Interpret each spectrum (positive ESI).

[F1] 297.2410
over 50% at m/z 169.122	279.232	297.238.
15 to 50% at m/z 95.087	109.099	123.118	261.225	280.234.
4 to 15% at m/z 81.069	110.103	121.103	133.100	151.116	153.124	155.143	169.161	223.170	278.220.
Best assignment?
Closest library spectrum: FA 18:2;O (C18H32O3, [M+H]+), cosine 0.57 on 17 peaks; too weak to name it. Formula candidates: C18H33O3+ (43% of fragment height). If right, neutral C18H32O3, [M+H]+. Under C18H33O3+: fragment formulas: 279.232 C18H31O2+, 223.170 C14H23O2+, 169.122 C10H17O2+, 155.143 C10H19O+, 133.100 C10H13+, 123.118 C9H15+, 81.069 C6H9+. Neutral losses: H2O to 279.232.

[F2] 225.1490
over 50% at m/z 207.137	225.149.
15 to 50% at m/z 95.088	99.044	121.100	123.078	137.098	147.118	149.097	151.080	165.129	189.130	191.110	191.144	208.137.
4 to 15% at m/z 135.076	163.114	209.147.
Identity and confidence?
Ion formula probably C13H21O3+.

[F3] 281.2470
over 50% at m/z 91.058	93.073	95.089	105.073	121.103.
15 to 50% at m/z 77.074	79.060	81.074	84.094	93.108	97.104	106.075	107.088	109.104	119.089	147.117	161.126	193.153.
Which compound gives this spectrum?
Composition C18H33O2+; not identified further. Some main peaks are unassigned, so the spectrum may be mixed.

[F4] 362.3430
over 50% at m/z 362.343 [precursor].
4 to 15% at m/z 81.034 [C5H5O+]	81.070 [C6H9+]	83.086 [C6H11+]	95.086 [C7H11+]	109.101 [C8H13+].
up to 4% at m/z 74.097 [C4H12N+]	79.055 [C6H7+]	93.070 [C7H9+]	95.049 [C6H7O+]	97.101 [C7H13+]	98.060 [C5H8NO+]	107.086 [C8H11+]	110.060 [C6H8NO+]	121.101 [C9H13+]	123.117 [C9H15+]	135.117 [C10H15+]	289.253 [C20H33O+ loss of C4H11N].
What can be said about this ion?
Ion C24H44NO+, likely [M+H]+ of C24H43NO; structure open. Estimated probability 0.98.

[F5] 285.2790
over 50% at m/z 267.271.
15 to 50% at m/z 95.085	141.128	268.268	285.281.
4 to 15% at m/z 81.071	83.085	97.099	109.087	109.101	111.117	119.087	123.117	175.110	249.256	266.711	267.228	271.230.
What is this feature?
Ion C18H37O2+, likely [M+H]+ of C18H36O2; structure open.

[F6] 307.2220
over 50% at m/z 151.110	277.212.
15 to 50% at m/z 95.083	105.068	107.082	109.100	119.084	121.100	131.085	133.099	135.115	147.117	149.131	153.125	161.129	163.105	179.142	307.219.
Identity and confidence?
Neutral losses: CH2O to 277.212. Low-mass fragments fit 147.117 C11H15+.

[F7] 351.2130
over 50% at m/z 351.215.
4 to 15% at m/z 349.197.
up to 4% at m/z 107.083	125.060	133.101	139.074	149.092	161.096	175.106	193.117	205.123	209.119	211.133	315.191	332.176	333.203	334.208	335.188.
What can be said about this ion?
Formula candidates: C18H32NaO5+ (66% of fragment height). Neutral losses: H2O to 333.203, 2 H2O to 315.191.

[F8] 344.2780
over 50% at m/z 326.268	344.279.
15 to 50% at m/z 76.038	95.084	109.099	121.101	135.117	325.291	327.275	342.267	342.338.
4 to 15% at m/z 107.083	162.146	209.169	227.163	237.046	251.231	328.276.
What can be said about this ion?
Composition C19H38NO4+; not identified further.

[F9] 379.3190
over 50% at m/z 361.310 [C24H41O2+ loss of H2O].
15 to 50% at m/z 362.314.
4 to 15% at m/z 93.067	95.086 [C7H11+]	109.098	147.117 [C11H15+]	161.130	163.146	177.162	203.180 [C15H23+ loss of C9H20O3]	204.184	207.141	221.152 [C14H21O2+ loss of C10H22O]	249.185 [C16H25O2+ loss of C8H18O]	263.202 [C17H27O2+ loss of C7H16O]	315.305 [C23H39+ loss of CH2O2 + H2O]	363.322	379.314.
Annotation?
Ion formula probably C24H43O3+. Estimated probability 0.83.

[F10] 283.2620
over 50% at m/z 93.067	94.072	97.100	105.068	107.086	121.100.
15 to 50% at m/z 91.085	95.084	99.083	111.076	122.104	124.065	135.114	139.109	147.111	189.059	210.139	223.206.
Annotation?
Composition C18H35O2+; not identified further. Some main peaks are unassigned, so the spectrum may be mixed.

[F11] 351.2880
over 50% at m/z 333.278 [C22H37O2+ loss of H2O].
15 to 50% at m/z 334.283.
4 to 15% at m/z 123.116 [C9H15+]	133.099	147.112	149.131 [C11H17+]	161.132 [C12H17+ loss of C10H22O3]	189.161	349.271	351.284.
up to 4% at m/z 95.084	111.119	137.093	181.129	193.122	207.130	287.278	335.288.
Annotation?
Ion C22H39O3+, likely [M+H]+ of C22H38O3; structure open. Estimated probability 0.73.

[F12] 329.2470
over 50% at m/z 105.070 [C8H9+]	119.088	131.087 [C10H11+ loss of C12H22O2]	145.102 [C11H13+ loss of C11H20O2]	171.119.
15 to 50% at m/z 91.056	93.074	107.089	115.053 [C9H7+]	117.069 [C9H9+]	130.079	133.102 [C10H13+ loss of C12H20O2]	143.086 [C11H11+ loss of C11H22O2]	146.107	155.085 [C12H11+ loss of C10H22O2]	173.134	183.116 [C14H15+ loss of C8H18O2]	187.149 [C14H19+ loss of C8H14O2].
Identity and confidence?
Composition C22H33O2+; not identified further. Estimated probability 0.99.

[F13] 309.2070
over 50% at m/z 291.195 [C18H27O3+ loss of H2O].
15 to 50% at m/z 99.081 [C6H11O+]	179.108 [C11H15O2+ loss of C7H14O2]	193.122 [C12H17O2+ loss of C6H12O2]	292.199.
4 to 15% at m/z 91.054 [C7H7+]	95.084	107.046	123.080 [C8H11O+ loss of C10H18O3]	151.077	151.111 [C10H15O+ loss of C8H14O3]	163.112 [C11H15O+ loss of C7H14O3]	165.130	175.112 [C12H15O+ loss of C6H14O3]	207.138 [C13H19O2+ loss of C5H10O2]	245.189 [C17H25O+ loss of CH2O2 + H2O]	273.183 [C18H25O2+ loss of 2 H2O]	293.210.
What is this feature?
Tentatively the lipid FA 18:4;O2 (C18H28O4, [M+H]+). Estimated probability 0.62.

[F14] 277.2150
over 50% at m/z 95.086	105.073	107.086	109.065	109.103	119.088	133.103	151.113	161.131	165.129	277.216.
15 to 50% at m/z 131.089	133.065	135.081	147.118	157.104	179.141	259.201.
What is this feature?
Composition C18H29O2+; not identified further. Some main peaks are unassigned, so the spectrum may be mixed.

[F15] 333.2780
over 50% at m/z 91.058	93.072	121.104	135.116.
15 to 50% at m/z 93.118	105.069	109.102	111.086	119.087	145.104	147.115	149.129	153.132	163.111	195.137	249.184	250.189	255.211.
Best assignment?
Composition C22H37O2+; not identified further. Some main peaks are unassigned, so the spectrum may be mixed.

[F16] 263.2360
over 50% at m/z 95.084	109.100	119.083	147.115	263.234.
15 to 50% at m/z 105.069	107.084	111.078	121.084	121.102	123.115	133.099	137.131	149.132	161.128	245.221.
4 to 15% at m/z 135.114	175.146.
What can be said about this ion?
Low-mass fragments fit 121.102 C9H13+.

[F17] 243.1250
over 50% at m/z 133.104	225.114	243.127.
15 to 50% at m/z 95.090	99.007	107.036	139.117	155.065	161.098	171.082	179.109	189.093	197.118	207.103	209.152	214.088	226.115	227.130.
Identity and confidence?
Neutral losses: H2O to 225.114, 2 H2O to 207.103, 3 H2O to 189.093, CH2O2 + H2O to 179.109.
